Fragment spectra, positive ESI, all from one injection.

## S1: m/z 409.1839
strong (>30%): 146.0598 [C9H8NO+] 188.0699 [C11H10NO2+]
medium (5-30%): 118.0625 128.0782 132.0843 159.0918 [C10H11N2+] 209.0974 [C15H13O+] 227.1073 [C15H15O2+] 257.0670 [C12H9N4O3+] 347.0244
Interpretation: Tentative composition C22H25N4O4+. The call may need more than this one scan. (p = 0.61). RT = 2.5 min.
Candidates, with the chance of each: Tryptophan, NC(Cc1c[nH]c2ccccc12)C(=O)O as [2M+H]+ (25%); NCC(=O)NC(Cc1ccccc1)C(=O)NC(Cc1c[nH]c2ccccc12)C(=O)O as [M+H]+ (3%); something else (72%)

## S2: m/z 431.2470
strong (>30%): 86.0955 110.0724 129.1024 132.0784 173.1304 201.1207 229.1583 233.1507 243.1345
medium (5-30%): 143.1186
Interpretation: Fragments with one fitting formula: 143.1186 C7H15N2O+, 86.0955 C5H12N+. Possible markers: 86.0955 (leucine or isoleucine immonium). RT = 3.5 min

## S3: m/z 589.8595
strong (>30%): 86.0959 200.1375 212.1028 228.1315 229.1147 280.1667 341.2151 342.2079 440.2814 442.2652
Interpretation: Fragments with one fitting formula: 86.0959 C5H12N+. Possible markers: 86.0959 (leucine or isoleucine immonium). RT = 4.7 min

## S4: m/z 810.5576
strong (>30%): 184.0741
medium (5-30%): 104.1111 122.8635 133.0854 134.0855 247.2032 291.2308 [C19H31O2+] 530.3519 [C32H51O4P+•] 566.9641 793.5159
Interpretation: Tentative composition C45H81NO9P+. A better scan would help confirm this. (p = 0.76). RT = 7.2 min

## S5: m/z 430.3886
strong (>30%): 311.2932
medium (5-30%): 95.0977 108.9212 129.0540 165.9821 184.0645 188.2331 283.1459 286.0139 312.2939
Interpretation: Tentative composition C25H52NO4+. Some main peaks are unassigned, so the spectrum may be mixed. RT = 7.7 min

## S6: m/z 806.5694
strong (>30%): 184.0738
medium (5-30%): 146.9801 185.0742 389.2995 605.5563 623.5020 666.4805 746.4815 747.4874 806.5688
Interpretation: Likely formula C46H80NO8P ([M+H]+, ion C46H81NO8P+). Likely class: Glycerophospholipids. (p = 0.93). RT = 8.1 min

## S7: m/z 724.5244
strong (>30%): 184.0737 185.0780 337.2736 [C21H37O3+] 361.2726 [C23H37O3+] 362.2764 364.2590 [C18H39NO4P+] 365.2624
medium (5-30%): 121.1046 269.9510 681.4706 [C38H68NO7P+•]
Interpretation: Likely formula C41H74NO7P ([M+H]+, ion C41H75NO7P+). Likely class: Glycerophospholipids. (p = 0.97). RT = 9.6 min

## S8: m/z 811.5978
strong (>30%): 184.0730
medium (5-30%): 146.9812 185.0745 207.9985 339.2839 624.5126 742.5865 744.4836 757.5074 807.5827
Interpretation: Tentative composition C46H85NO8P+. The selected precursor is its M+1 isotope peak. (p = 0.51). RT = 9.9 min

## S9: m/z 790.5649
strong (>30%): 184.0737
medium (5-30%): 104.1085 146.9789 195.0023 [C3H9NaO6P+] 216.9218 339.2905 [C21H39O3+] 605.5560 [C42H71NO+•] 606.5498 729.4826 731.4948 [C41H73NaO7P+]
Interpretation: Tentative composition C44H82NNaO7P+. Another ion of the same compound would help confirm this. (p = 0.73). RT = 10.1 min

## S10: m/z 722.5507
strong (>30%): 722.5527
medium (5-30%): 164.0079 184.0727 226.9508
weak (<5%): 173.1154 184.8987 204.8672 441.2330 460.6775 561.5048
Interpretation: Unassigned. RT = 10.9 min

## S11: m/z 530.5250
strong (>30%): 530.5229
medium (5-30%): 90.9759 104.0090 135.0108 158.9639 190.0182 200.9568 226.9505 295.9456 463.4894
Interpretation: Tentative composition C34H69NNaO+. Another ion of the same compound would help confirm this. Some main peaks are unassigned, so the spectrum may be mixed. RT = 12.3 min

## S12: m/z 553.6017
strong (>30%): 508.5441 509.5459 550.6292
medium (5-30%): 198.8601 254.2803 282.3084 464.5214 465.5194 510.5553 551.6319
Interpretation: Mass differences fit C2H7N to 508.5441. RT = 12.4 min

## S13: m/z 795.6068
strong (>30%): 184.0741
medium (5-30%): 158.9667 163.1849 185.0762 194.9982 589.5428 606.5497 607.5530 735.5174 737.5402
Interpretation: Tentatively the lipid PC O-38:5 (C46H84NO7P, [M+H]+). The selected precursor is its M+1 isotope peak. (p = 0.66). RT = 13.3 min

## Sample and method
Organism or sample type: Homo sapiens
Acquired on: maXis
Preparation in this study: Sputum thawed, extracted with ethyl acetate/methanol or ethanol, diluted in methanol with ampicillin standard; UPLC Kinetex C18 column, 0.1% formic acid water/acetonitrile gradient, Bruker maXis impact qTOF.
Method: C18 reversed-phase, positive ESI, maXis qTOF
Material: sputum
Study: Cross Sectional CF Sputum Samples
Tags: cystic fibrosis, sputum
MassIVE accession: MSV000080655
